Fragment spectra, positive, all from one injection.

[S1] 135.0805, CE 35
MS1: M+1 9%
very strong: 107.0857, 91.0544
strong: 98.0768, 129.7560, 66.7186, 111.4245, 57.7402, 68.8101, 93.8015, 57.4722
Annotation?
Ion formula C9H11O+; adduct and structure open. Some main peaks are unassigned, so the spectrum may be mixed. Retention time: 75 s.

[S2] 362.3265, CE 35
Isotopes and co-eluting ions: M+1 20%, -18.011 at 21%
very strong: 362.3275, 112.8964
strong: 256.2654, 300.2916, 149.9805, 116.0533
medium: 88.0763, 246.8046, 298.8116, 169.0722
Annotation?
Ion formula C20H44NO4+; adduct and structure open. Another ion of the same compound would help confirm this. Retention time: 87 s.

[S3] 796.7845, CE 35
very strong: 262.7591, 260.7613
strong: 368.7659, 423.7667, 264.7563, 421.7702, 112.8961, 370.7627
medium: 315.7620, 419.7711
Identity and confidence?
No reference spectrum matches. Formula: undetermined. Retention time: 149 s.

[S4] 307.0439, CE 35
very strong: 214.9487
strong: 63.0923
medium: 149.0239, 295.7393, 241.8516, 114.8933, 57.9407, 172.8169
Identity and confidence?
Likely inorganic or metal-containing ion. The spectrum may be mixed. Retention time: 325 s.

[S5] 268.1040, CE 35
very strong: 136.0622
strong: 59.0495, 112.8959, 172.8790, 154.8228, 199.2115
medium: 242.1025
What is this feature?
Ion formula probably C10H14N5O4+. Retention time: 326 s.
Peak formulas, by exact mass: 59.0495 = C3H7O+ | 136.0622 = C5H6N5+ | 242.1025 = C9H14N4O4+•
Structure candidates for C10H13N5O4 [M+H]+, most likely first: 2-(hydroxymethyl)-5-(2-imino-1H-purin-9-yl)oxolane-3,4-diol, N=c1nc2c(c[nH]1)ncn2C1OC(CO)C(O)C1O, p=0.14 | Adenosine, Nc1ncnc2c1ncn2C1OC(CO)C(O)C1O, p=0.04 | something else, p=0.82

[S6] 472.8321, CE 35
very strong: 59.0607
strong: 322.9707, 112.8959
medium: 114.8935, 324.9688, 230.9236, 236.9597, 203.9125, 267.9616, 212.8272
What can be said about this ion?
Likely inorganic or metal-containing ion. The spectrum may be mixed. Retention time: 331 s.

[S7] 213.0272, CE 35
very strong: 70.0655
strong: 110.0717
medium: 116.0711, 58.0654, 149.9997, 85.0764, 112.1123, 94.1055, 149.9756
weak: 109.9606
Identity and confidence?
Ion C6H10KN2O4+, likely [M+K]+ of C6H10N2O4; structure open. Another ion of the same compound would help confirm this. The spectrum may be mixed. Retention time: 370 s.
Peak formulas, by exact mass: 58.0654 = C3H8N+ | 70.0655 = C4H8N+ | 85.0764 = C4H9N2+ | 116.0711 = C5H10NO2+ (CKNO2 lost)

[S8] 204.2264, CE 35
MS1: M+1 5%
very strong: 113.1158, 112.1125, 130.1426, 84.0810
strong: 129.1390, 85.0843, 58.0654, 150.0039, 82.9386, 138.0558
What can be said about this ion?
Ion formula C10H27N4+; adduct and structure open. What was isolated is the M+1 isotope of that ion. Retention time: 402 s.

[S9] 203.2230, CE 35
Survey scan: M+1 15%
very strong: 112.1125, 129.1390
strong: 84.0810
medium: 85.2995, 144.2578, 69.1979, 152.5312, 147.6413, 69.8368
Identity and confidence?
[M+H]+ of C10H26N4: Spermine, NCCCNCCCCNCCCN. Some main peaks are unassigned, so the spectrum may be mixed. Retention time: 1268 s.

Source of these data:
Sample origin: Vibrio cholerae
Mass spectrometer: Thermo Fusion Orbitrap
Method: hilic pos
Material: bacterial cells
Strain: N16961 background
Title: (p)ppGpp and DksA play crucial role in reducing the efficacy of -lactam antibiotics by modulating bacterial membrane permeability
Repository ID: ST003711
